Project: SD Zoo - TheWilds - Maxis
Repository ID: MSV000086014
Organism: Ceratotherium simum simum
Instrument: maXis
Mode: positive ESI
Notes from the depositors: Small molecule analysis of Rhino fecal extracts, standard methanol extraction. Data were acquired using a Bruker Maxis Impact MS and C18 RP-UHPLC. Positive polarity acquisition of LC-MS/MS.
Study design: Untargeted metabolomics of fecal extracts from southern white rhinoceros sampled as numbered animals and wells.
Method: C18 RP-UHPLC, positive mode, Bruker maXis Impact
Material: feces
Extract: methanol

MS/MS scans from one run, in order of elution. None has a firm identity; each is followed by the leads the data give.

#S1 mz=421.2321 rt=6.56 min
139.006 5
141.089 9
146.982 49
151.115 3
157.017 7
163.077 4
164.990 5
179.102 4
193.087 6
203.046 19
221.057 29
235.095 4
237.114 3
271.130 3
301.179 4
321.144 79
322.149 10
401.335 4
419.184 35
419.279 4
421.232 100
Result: [M+Na]+ of C18H39O7P; best candidate, uncertain: Tri(butoxyethyl)phosphate, CCCCOCCOP(=O)(OCCOCCCC)OCCOCCCC. A better scan would help confirm this.
Peaks:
421.232 = C18H39NaO7P+ (precursor)
321.144 = C12H27NaO6P+
193.087 = C11H13O3+
146.982 = C2H5NaO4P+
141.089 = C6H14NaO2+
Chance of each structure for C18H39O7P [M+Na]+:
Tri(butoxyethyl)phosphate, CCCCOCCOP(=O)(OCCOCCCC)OCCOCCCC, p=0.71
none of these, p=0.29

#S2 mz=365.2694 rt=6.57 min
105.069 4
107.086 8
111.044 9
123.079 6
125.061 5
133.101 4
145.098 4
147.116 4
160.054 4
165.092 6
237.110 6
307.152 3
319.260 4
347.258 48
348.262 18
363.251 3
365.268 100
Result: Best ion formula, uncertain: C22H37O4+. A better scan would help confirm this.
Peaks:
365.268 = C22H37O4+ (precursor)
347.258 = C22H35O3+ (H2O lost)
147.116 = C11H15+
133.101 = C10H13+
125.061 = C7H9O2+
111.044 = C6H7O2+
107.086 = C8H11+
105.069 = C8H9+
Chance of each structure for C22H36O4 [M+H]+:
2,4-dihydroxy-6-pentadecylbenzoic acid, CCCCCCCCCCCCCCCc1cc(O)cc(O)c1C(=O)O, p=0.09
16-(2,3-dihydroxyphenyl)hexadecanoic acid, O=C(O)CCCCCCCCCCCCCCCc1cccc(O)c1O, p=0.06
none of these, p=0.85

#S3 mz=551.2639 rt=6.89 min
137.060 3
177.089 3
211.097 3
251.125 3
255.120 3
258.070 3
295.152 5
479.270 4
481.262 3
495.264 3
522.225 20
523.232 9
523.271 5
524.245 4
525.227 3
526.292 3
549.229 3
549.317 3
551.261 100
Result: Losses from the precursor: CO to 523.271, C2H4 to 523.232. No confident formula. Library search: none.

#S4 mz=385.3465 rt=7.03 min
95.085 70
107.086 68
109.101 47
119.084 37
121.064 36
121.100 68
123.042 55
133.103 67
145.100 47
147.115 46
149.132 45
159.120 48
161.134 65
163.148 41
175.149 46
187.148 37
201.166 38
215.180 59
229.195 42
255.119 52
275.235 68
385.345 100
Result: Composition C27H45O+; not identified further.

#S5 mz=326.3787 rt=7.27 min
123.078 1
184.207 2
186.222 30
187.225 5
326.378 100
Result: Tentatively Didecyl-dimethylammonium, CCCCCCCCCC[N+](C)(C)CCCCCCCCCC or a related isomer (C22H48N, [M]+). Likely class: Organonitrogen compounds. A better scan would help confirm this.
Peaks:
326.378 = C22H48N+ (precursor)
186.222 = C12H28N+
184.207 = C12H26N+
Chance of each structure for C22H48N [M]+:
Didecyl-dimethylammonium, CCCCCCCCCC[N+](C)(C)CCCCCCCCCC, p=0.58
decyl-dimethyl-(8-methylnonyl)azanium, CCCCCCCCCC[N+](C)(C)CCCCCCCC(C)C, p=0.03
none of these, p=0.39

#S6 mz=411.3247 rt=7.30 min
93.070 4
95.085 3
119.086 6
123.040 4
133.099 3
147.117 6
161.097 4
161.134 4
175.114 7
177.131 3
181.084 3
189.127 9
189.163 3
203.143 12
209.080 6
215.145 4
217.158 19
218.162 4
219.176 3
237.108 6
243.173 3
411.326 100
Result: Best ion formula, uncertain: C28H43O2+.
Peaks:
411.326 = C28H43O2+ (precursor)
243.173 = C17H23O+
217.158 = C15H21O+
203.143 = C14H19O+
189.127 = C13H17O+
161.097 = C11H13O+
147.117 = C11H15+
119.086 = C9H11+
95.085 = C7H11+
93.070 = C7H9+

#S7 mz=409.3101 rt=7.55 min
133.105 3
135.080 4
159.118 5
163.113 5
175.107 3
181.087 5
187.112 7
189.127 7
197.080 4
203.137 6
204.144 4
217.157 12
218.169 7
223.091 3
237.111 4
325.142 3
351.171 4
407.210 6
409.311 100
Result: Composition C28H41O2+; not identified further. A better scan would help confirm this.

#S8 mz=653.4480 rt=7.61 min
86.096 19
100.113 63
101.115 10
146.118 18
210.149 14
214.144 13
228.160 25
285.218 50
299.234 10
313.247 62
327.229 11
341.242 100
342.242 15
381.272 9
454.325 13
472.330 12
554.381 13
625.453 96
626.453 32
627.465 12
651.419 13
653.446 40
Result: Tentatively Sporidesmolide II, CCC(C)C1N=C(O)C(C(C)C)OC(=O)C(CC(C)C)N(C)C(=O)C(C(C)C)N=C(O)C(C(C)C)OC(=O)C(CC(C)C)N=C1O or a related isomer (C34H60N4O8, [M+H]+). Likely class: Peptidomimetics.
Peaks:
653.446 = C34H61N4O8+ (precursor)
625.453 = C33H61N4O7+ (CO lost)
554.381 = C29H52N3O7+ (C5H9NO lost)
472.330 = C28H44N2O4+•
342.242 = C22H32NO2+
341.242 = C18H33N2O4+
327.229 = C17H31N2O4+
299.234 = C16H31N2O3+
285.218 = C15H29N2O3+
228.160 = C12H22NO3+
214.144 = C11H20NO3+
210.149 = C12H20NO2+
146.118 = C7H16NO2+
100.113 = C6H14N+
86.096 = C5H12N+
Chance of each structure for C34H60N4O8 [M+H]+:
Sporidesmolide II, CCC(C)C1N=C(O)C(C(C)C)OC(=O)C(CC(C)C)N(C)C(=O)C(C(C)C)N=C(O)C(C(C)C)OC(=O)C(CC(C)C)N=C1O, p=0.41
CC(C)CC1NC(=O)C(C(C)C)NC(=O)C(C(C)C)OC(=O)C(CC(C)C)N(C)C(=O)C(C(C)C)NC(=O)C(CC(C)C)OC1=O, p=0.10
none of these, p=0.49
